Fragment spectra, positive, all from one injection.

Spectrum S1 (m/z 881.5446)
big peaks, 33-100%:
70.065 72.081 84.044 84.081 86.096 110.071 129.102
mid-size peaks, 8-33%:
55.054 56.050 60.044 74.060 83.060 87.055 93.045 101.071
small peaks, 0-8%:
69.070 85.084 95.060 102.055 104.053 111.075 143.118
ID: Small ions: 110.071 C5H8N3+, 84.081 C5H10N+, 70.065 C4H8N+. tR 248 s.

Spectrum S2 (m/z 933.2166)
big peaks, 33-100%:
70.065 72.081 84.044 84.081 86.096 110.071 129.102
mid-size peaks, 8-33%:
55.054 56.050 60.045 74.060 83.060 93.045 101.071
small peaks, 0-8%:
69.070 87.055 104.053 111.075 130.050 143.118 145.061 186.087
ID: Small ions: 110.071 C5H8N3+, 84.081 C5H10N+, 70.065 C4H8N+. tR 249 s.

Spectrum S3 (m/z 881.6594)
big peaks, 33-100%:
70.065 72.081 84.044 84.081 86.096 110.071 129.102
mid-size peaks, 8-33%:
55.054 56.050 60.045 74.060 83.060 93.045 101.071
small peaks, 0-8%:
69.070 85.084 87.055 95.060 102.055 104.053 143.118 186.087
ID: Small ions: 110.071 C5H8N3+, 84.081 C5H10N+, 70.065 C4H8N+. tR 249 s.

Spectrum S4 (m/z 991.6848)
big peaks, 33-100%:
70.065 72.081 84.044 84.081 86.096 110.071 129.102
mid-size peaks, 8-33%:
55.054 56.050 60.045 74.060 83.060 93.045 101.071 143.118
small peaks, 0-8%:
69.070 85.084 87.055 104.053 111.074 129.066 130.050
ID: Small ions: 110.071 C5H8N3+, 86.096 C5H12N+, 84.081 C5H10N+. tR 249 s.

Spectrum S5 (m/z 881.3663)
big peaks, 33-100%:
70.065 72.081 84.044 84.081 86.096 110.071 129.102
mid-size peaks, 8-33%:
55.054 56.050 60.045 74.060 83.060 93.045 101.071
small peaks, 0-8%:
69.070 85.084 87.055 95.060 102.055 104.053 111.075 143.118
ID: Small ions: 110.071 C5H8N3+, 84.081 C5H10N+, 70.065 C4H8N+. tR 249 s.

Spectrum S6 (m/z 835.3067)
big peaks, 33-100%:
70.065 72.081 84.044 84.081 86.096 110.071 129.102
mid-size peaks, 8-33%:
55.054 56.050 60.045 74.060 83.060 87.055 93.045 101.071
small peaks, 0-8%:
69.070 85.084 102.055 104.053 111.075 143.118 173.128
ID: Small ions: 110.071 C5H8N3+, 84.081 C5H10N+, 70.065 C4H8N+. tR 249 s.

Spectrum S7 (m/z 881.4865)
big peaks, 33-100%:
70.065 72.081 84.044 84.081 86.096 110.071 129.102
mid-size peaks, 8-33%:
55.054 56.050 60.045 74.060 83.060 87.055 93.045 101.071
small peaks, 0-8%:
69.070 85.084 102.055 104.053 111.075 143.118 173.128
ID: Small ions: 110.071 C5H8N3+, 84.081 C5H10N+, 70.065 C4H8N+. tR 248 s.

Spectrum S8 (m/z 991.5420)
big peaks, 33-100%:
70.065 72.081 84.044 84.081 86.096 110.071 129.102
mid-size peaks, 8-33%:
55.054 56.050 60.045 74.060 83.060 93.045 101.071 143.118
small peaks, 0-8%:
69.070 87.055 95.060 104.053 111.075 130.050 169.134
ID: Best ion formula, uncertain: C52H83N2O12S2+. This ion alone may not settle the call. Estimated probability 0.72. tR 249 s.

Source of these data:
Sample origin: Mus musculus
Instrument: Q Exactive
Study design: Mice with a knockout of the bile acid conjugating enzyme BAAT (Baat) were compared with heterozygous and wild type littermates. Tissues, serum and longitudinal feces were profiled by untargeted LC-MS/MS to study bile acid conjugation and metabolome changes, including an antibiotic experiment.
Run details: extract: 70% methanol; material: liver
Data set: BAAT knockout mouse metabolome
